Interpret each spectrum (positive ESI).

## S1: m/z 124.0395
(124.0395 100%) = C6H6NO2+ precursor, (80.0499 67%) = C5H6N+ (CO2 lost), (78.0335 52%) = C5H4N+ (CH2O2 lost), (96.0450 26%) = C5H6NO+ (CO lost), (79.0403 11%), (81.0521 9%), (111.0308 5%)
Result: [M+H]+ of C6H5NO2, probably nicotinic acid, O=C(O)c1cccnc1. It comes off at 0.8 min.
Structure candidates for C6H5NO2 [M+H]+, most likely first: nicotinic acid, O=C(O)c1cccnc1, p=0.89 | something else, p=0.11

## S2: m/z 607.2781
(315.1333 100%), (316.1368 23%), (136.0751 18%) = C8H10NO+, (120.0808 15%) = C8H10N+, (215.1386 15%) = C10H19N2O3+, (129.1037 15%), (201.1232 14%) = C9H17N2O3+, (86.0965 14%) = C5H12N+, (235.1097 13%) = C15H16NaO+, (244.1215 12%), (378.1995 10%) = C17H29N3NaO5+, (275.1389 10%) = C15H19N2O3+, (293.1490 10%) = C15H21N2O4+, (277.1249 8%), (344.1803 8%), (159.0895 7%) = C8H12N2Na+, (137.0779 7%), (199.1783 7%), (255.1139 7%), (149.0762 6%), (199.0706 6%) = C8H11N2O4+, (291.1282 6%), (101.0745 5%), (263.1384 5%) = C14H19N2O3+, (207.1110 5%) = C9H16N2NaO2+
Result: Tentative composition C27H44N4NaO8S+. This ion alone may not settle the call. It comes off at 4.1 min.

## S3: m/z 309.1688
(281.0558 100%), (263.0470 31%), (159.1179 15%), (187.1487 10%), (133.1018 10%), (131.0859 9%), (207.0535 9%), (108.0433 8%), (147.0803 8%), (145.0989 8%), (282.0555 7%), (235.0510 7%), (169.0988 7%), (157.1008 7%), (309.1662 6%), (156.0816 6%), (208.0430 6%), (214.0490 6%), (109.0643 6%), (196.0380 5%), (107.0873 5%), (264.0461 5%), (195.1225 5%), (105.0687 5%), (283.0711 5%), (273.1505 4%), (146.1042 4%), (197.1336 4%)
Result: Tentative composition C17H25O5+. This scan alone may not settle the call. Some main peaks are unassigned, so the spectrum may be mixed. It comes off at 4.8 min.

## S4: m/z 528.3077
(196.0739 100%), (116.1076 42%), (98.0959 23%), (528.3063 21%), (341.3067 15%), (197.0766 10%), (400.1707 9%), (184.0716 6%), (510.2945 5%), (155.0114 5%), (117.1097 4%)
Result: Fragments with one fitting formula: 116.1076 C6H14NO+, 98.0959 C6H12N+. No confident formula. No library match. It comes off at 5.9 min.

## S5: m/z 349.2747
(151.1115 100%) = C10H15O+, (349.2748 56%) = C22H37O3+ precursor, (123.0806 41%) = C8H11O+, (293.2128 32%), (179.1429 19%) = C12H19O+, (109.1046 12%), (331.2629 12%) = C22H35O2+ (H2O lost), (152.1161 12%), (137.0962 11%) = C9H13O+, (109.0653 8%) = C7H9O+, (133.1018 7%) = C10H13+, (147.1175 6%) = C11H15+, (131.0873 6%), (180.1465 6%), (124.0839 5%), (121.1012 5%) = C9H13+, (294.2204 5%)
Result: Ion C22H37O3+, likely [M+H]+ of C22H36O3; structure open. It comes off at 7.5 min.
Structure candidates for C22H36O3 [M+H]+, most likely first: CCCC=Cc1oc(CCCCCCCCCCC(=O)O)c(C)c1C, p=0.22 | CCCc1oc(C=CCCCCCCCCCCC(=O)O)c(C)c1C (in silico), p=0.08 | 13-(5-pentylfuran-2-yl)tridec-8-enoic acid, CCCCCc1ccc(CCCCC=CCCCCCCC(=O)O)o1, p=0.06 | 20-(oxiren-2-yl)icosa-17,19-dienoic acid, O=C(O)CCCCCCCCCCCCCCCC=CC=CC1=CO1, p=0.03 | something else, p=0.61

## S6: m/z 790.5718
(184.0734 100%), (731.4990 33%) = C41H73NaO7P+ (C3H9N lost), (790.5734 21%) = C44H82NNaO7P+ precursor, (732.5034 17%), (607.5034 13%), (146.9817 10%) = C2H5NaO4P+, (168.0783 8%), (585.5263 6%) = C39H69O3+, (608.5131 5%) = C35H72NNaO3P+, (729.4886 4%), (185.0769 4%), (86.0958 4%) = C5H12N+
Result: Tentative composition C44H82NNaO7P+. Class: Glycerophospholipids. It comes off at 7.9 min.

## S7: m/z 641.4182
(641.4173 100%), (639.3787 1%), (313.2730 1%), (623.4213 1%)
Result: Tentative composition C35H62O8P+. It comes off at 8.0 min.

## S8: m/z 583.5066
(115.0866 100%) = C5H11N2O+, (337.2854 30%) = C20H37N2O2+, (583.5049 29%) = C34H67N2O5+ precursor, (355.2955 26%) = C20H39N2O3+, (116.0705 23%) = C5H10NO2+, (338.2703 22%) = C20H36NO3+, (351.3002 13%) = C21H39N2O2+, (133.0975 13%) = C5H13N2O2+, (373.3068 11%) = C20H41N2O4+, (356.2986 11%), (319.2732 9%), (223.2060 8%) = C15H27O+, (324.2547 6%) = C19H34NO3+, (211.2028 5%), (159.0773 5%) = C6H11N2O3+, (343.2976 5%), (119.0862 5%) = C9H11+, (323.2675 5%), (352.2932 5%), (295.2056 5%) = C21H27O+, (536.2709 4%), (565.4045 4%)
Result: Ion C34H67N2O5+, likely [M+H]+ of C34H66N2O5; structure open. Class: Carboxylic acids and derivatives. It comes off at 8.1 min.
Structure candidates for C34H66N2O5 [M+H]+, most likely first: CCCCCCCCCCCCCC(=O)OC(CCCCCCCCCCCC)CC(=O)NC(CCCN)C(=O)O (in silico), p=0.08 | 5-amino-2-(8-tridecanoyloxyhexadecanoylamino)pentanoic acid, CCCCCCCCCCCCC(=O)OC(CCCCCCCC)CCCCCCC(=O)NC(CCCN)C(=O)O, p=0.04 | 5-amino-2-(9-dodecanoyloxyheptadecanoylamino)pentanoic acid, CCCCCCCCCCCC(=O)OC(CCCCCCCC)CCCCCCCC(=O)NC(CCCN)C(=O)O, p=0.04 | something else, p=0.84

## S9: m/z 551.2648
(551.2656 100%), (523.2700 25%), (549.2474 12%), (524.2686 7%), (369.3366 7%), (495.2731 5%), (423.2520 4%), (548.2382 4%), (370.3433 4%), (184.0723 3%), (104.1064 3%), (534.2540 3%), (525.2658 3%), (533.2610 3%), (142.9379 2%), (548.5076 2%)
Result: Precursor loses CO to 523.2700. Fragments with one fitting formula: 104.1064 C5H14NO+. No confident formula. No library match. It comes off at 8.5 min.

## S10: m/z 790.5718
(184.0739 100%), (731.4984 85%) = C41H73NaO7P+ (C3H9N lost), (790.5718 49%) = C44H82NNaO7P+ precursor, (732.5027 40%), (146.9818 29%) = C2H5NaO4P+, (607.5079 27%), (585.5267 14%), (608.5120 11%), (733.5067 9%), (86.0967 8%) = C5H12N+, (586.5266 6%), (168.0785 6%), (185.0772 5%), (788.5558 4%)
Result: Tentative composition C44H82NNaO7P+. It comes off at 8.7 min.

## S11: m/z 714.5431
(655.4681 100%) = C35H69NaO7P+ (C3H9N lost), (714.5399 68%) = C38H78NNaO7P+ precursor, (184.0726 52%), (146.9821 48%) = C2H5NaO4P+, (509.4926 46%) = C33H65O3+, (656.4684 43%), (510.4998 15%), (681.4133 14%), (86.0961 12%) = C5H12N+, (531.4692 11%), (657.4747 10%), (653.4533 7%), (85.1012 7%) = C6H13+, (711.4570 6%), (532.4818 5%), (682.4164 5%), (306.2805 4%) = C20H36NO+
Result: Likely the lipid PC O-30:0 (C38H78NO7P, [M+Na]+). It comes off at 8.7 min.

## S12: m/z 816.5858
(757.5147 100%) = C43H75NaO7P+ (C3H9N lost), (184.0736 82%), (816.5870 78%) = C46H84NNaO7P+ precursor, (146.9822 63%) = C2H5NaO4P+, (755.4965 57%), (758.5165 43%), (633.5184 36%), (756.4996 36%), (814.5721 34%), (631.5031 25%) = C34H73NaO6P+, (86.0964 20%) = C5H12N+, (611.5424 19%), (634.5242 16%), (759.5183 15%), (612.5436 9%), (632.5104 9%), (609.5229 7%), (761.5033 6%), (97.1005 5%) = C7H13+, (185.0774 5%), (111.1185 5%), (635.5079 4%)
Result: Likely the lipid PC O-38:5 (C46H84NO7P, [M+Na]+). It comes off at 8.8 min.

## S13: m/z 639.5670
(115.0866 100%) = C5H11N2O+, (639.5678 44%) = C38H75N2O5+ precursor, (379.3322 32%) = C23H43N2O2+, (397.3414 21%) = C23H45N2O3+, (380.3234 17%), (116.0708 14%) = C5H10NO2+, (365.3165 14%) = C22H41N2O2+, (361.3234 12%), (265.2507 11%), (116.0890 10%), (383.3325 10%), (357.3121 9%) = C20H41N2O3+, (145.1028 9%), (141.0650 7%) = C6H9N2O2+, (415.3550 7%), (131.0868 6%), (301.2155 6%) = C20H29O2+, (366.3126 6%), (347.3070 6%) = C22H39N2O+, (398.3408 6%), (384.3307 6%), (621.5593 5%), (177.0903 5%) = C11H13O2+, (381.3290 5%), (185.1327 5%) = C14H17+, (255.2112 5%) = C19H27+, (149.0962 4%) = C10H13O+
Result: Ion C38H75N2O5+, likely [M+H]+ of C38H74N2O5; structure open. Class: Carboxylic acids and derivatives. It comes off at 9.0 min.
Structure candidates for C38H74N2O5 [M+H]+, most likely first: CCCCCCCCCCCCCCC(=O)OC(CCCCCCCCC)CCCCCCCC(=O)NC(CCCN)C(=O)O, p=0.11 | CCCCCCCCCCCCCCCC(CC(=O)NC(CCCN)C(=O)O)OC(=O)CCCCCCCCCCCC(C)C (in silico), p=0.04 | something else, p=0.85

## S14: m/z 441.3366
(381.2785 100%) = C26H37O2+ (C3H8O lost), (382.2842 23%), (441.3381 21%) = C29H45O3+ precursor, (227.1792 16%) = C17H23+, (326.2600 9%), (173.0970 7%) = C12H13O+, (199.1459 6%), (145.1023 6%), (159.0824 6%), (201.1284 6%) = C14H17O+, (363.2632 5%), (131.0877 5%), (143.0858 5%) = C11H11+, (159.1188 5%), (229.1618 5%), (161.0939 5%), (174.1059 5%), (175.1128 5%) = C12H15O+, (97.0644 5%) = C6H9O+, (184.8903 4%), (311.2318 4%), (171.1146 4%), (187.1510 4%), (246.1922 4%), (268.1768 4%), (253.1989 4%)
Result: Tentative composition C29H45O3+. It comes off at 9.1 min.
Structure candidates for C29H44O3 [M+H]+, most likely first: CC(=O)OCC(C)CCCC(C)C1CCC2C3C=CC4=CC(=O)CCC4(C)C3CCC12C, p=0.08 | COC(C)(C)C(C)(O)CC=C(C)C1CCC2C3C=CC4=CC(=O)CCC4(C)C3CCC12C, p=0.04 | something else, p=0.88

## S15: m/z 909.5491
(283.0193 100%) = C6H13NaO9P+, (909.5483 25%) = C47H83NaO13P+ precursor, (651.5317 24%), (649.5157 18%), (652.5391 13%), (627.5378 9%), (650.5189 8%), (284.0240 6%), (341.3054 6%) = C21H41O3+, (184.0726 4%), (731.4991 4%)
Result: Ion C47H83NaO13P+, likely [M+Na]+ of C47H83O13P; structure open. Class: Glycerophospholipids. It comes off at 9.1 min.

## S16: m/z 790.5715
(184.0735 100%), (731.4986 25%) = C41H73NaO7P+ (C3H9N lost), (790.5726 16%) = C44H82NNaO7P+ precursor, (732.5040 15%) = C41H74NaO7P+•, (607.5070 8%), (146.9826 8%) = C2H5NaO4P+, (276.2320 8%) = C18H30NO+, (769.5534 6%), (439.2808 6%), (422.2542 6%), (185.0760 5%), (440.2661 5%), (751.5482 5%), (770.5577 5%), (168.0779 4%), (164.0548 4%), (752.5550 4%) = C41H80NNaO7P+ (C3H2 lost)
Result: Tentative composition C44H82NNaO7P+. Class: Glycerophospholipids. It comes off at 9.5 min.

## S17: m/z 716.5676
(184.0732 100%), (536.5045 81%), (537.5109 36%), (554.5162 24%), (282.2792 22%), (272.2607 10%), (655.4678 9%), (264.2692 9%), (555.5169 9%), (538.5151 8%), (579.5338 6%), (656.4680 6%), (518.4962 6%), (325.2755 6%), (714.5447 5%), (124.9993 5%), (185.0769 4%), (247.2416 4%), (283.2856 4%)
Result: Precursor loses C6H10O5 to 554.5162, C6H12O6 to 536.5045. No confident formula. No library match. It comes off at 9.8 min.

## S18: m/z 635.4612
(635.4604 100%) = C34H64N2NaO7+ precursor, (548.4276 15%) = C31H59NNaO5+ (C3H5NO2 lost), (421.2691 12%) = C21H38N2NaO5+, (617.4501 7%) = C34H62N2NaO6+ (H2O lost), (407.2519 7%) = C20H36N2NaO5+, (549.4312 5%), (128.0319 3%) = C3H7NNaO3+, (403.2567 3%) = C21H36N2NaO4+, (530.4238 2%), (393.2346 2%), (618.4501 2%), (422.2720 2%), (550.4368 1%), (320.2187 1%) = C17H31NNaO3+, (573.4620 1%) = C33H62N2NaO4+ (CH2O3 lost), (334.2383 1%) = C20H32NO3+, (401.3033 1%) = C24H42NaO3+, (389.2433 1%), (574.4669 1%), (359.2697 1%), (502.4218 1%) = C30H57NNaO3+, (408.2553 1%), (633.1475 1%), (475.4691 1%), (226.9530 1%), (470.2365 1%)
Result: Ion C34H64N2NaO7+, likely [M+Na]+ of C34H64N2O7; structure open. Class: Carboxylic acids and derivatives. It comes off at 9.8 min.
Structure candidates for C34H64N2O7 [M+Na]+, most likely first: CC(C)CCCCCCCCCCC(CC(=O)NCC(=O)NC(CO)C(=O)O)OC(=O)CCCCCCCCCC(C)C (in silico), p=0.07 | CCCCCCCCCCCCC(=O)OC(CCCCCCCC)CCCCCCC(=O)NCC(=O)NC(CO)C(=O)O, p=0.06 | CC(C)CCCCCCCCCCC(=O)OC(CCCCCCCCCC(C)C)CC(=O)NCC(=O)NC(CO)C(=O)O (in silico), p=0.04 | CCCCCCCCCCCCCC(=O)OC(CCCCCCC)CCCCCCC(=O)NCC(=O)NC(CO)C(=O)O, p=0.04 | something else, p=0.79

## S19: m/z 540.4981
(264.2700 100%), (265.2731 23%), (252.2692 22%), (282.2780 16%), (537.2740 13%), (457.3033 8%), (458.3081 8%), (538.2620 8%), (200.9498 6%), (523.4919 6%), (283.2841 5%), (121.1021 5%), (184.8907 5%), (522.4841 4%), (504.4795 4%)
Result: Composition C33H66NO4+; not identified further. It comes off at 10.1 min.

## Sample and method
Organism or sample type: Kyphosus
Acquired on: maXis
Preparation in this study: Digesta homogenized in 50% MeOH/H2O (1:20 w/v), extracted at 4 C, dried, reconstituted with sulfadimethoxine internal standard. Kinetex polar C18 column, water/acetonitrile with 0.1% formic acid, Bruker maXis HD qToF, ESI positive, DDA.
Run details: extract: 50% MeOH/H2O; method: polar C18, ESI positive, DDA, maXis HD; material: gut digesta; gut section: hindgut 1
Title: Fishgut Samples from Kona June 2019
MassIVE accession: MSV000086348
